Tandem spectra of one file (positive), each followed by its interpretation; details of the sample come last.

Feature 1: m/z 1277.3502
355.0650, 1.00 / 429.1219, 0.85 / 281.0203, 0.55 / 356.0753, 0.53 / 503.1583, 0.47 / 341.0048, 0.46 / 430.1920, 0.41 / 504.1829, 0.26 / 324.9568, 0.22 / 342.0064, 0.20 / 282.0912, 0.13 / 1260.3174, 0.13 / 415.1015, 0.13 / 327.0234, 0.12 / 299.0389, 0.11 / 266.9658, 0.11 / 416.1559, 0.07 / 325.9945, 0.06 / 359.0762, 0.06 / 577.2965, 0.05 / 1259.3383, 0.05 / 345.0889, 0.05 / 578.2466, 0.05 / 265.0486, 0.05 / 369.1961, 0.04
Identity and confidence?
Likely siloxane background ion. A better scan would help confirm this. (p = 0.93). RT = 4197 s

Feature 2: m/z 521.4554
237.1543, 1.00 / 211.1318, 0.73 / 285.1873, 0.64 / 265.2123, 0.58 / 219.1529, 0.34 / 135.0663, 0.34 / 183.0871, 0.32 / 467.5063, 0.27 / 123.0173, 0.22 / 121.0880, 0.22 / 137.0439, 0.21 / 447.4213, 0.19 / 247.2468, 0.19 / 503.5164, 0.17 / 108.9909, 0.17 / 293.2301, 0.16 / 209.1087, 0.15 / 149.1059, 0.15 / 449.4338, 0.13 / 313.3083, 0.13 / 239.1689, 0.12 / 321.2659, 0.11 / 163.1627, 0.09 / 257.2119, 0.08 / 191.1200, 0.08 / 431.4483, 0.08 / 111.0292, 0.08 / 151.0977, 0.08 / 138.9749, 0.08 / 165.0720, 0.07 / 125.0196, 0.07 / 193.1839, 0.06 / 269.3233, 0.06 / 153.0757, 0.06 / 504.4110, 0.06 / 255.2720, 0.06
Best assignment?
The ion is C33H61O4+. A better scan would help confirm this. Much of the strong signal is not assigned to this ion. RT = 4177 s

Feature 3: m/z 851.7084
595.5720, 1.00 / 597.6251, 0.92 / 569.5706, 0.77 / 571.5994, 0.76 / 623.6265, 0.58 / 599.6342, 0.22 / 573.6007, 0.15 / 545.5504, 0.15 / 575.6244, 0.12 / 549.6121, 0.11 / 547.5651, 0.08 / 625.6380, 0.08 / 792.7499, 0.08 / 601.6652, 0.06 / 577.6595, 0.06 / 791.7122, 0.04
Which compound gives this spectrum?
The ion is C53H96NaO6+. A better scan would help confirm this. RT = 4194 s

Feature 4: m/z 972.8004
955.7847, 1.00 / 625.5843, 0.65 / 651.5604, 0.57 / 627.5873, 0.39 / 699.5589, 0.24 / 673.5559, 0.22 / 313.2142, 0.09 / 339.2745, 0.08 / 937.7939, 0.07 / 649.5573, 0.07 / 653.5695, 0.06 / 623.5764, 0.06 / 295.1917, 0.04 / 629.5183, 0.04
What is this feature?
Best ion formula, uncertain: C63H106NO6+. RT = 4181 s

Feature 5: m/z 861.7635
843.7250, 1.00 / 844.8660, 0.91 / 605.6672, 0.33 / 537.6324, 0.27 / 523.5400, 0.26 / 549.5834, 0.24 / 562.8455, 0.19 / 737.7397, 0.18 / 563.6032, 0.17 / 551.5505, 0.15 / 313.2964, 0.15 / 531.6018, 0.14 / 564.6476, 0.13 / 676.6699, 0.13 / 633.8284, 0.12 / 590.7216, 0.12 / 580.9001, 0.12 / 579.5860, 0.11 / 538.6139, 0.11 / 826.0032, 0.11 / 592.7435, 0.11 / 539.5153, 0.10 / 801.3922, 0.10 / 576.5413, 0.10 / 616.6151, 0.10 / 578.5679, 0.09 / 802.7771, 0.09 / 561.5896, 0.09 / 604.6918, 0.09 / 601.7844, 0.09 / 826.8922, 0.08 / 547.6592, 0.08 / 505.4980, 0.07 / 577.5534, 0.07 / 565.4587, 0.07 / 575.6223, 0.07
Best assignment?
Best ion formula, uncertain: C53H101N2O6+. Another ion of the same compound would help confirm this. RT = 4187 s

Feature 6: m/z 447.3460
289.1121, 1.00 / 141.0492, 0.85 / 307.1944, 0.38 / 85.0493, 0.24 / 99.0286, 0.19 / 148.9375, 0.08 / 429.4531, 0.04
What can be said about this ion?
Best ion formula, uncertain: C28H47O4+. A better scan would help confirm this. Much of the strong signal is not assigned to this ion. RT = 4181 s

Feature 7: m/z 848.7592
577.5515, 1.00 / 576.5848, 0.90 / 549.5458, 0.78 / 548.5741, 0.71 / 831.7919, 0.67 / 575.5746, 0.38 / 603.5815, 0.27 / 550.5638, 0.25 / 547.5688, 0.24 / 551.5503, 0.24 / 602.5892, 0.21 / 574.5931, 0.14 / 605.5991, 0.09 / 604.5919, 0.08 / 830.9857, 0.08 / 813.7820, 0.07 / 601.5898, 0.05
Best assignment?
Best ion formula, uncertain: C53H100NO6+. The selected precursor is its M+2 isotope peak. (p = 0.76). RT = 4183 s

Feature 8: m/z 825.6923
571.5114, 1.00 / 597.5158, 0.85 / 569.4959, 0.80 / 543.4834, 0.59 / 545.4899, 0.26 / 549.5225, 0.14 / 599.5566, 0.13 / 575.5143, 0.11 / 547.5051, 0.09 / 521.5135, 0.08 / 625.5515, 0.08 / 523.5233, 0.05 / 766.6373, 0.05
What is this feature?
The ion is C51H94NaO6+. A better scan would help confirm this. RT = 4184 s

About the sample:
Organism: Homo sapiens
Instrument: LTQ Orbitrap Velos
Preparation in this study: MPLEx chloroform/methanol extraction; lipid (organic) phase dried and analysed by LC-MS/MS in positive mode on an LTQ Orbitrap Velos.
Treatment: mock infection
Time: 3 hours
Material: Calu-3 2B4 cells
Method: lipidomics, positive mode
Dataset: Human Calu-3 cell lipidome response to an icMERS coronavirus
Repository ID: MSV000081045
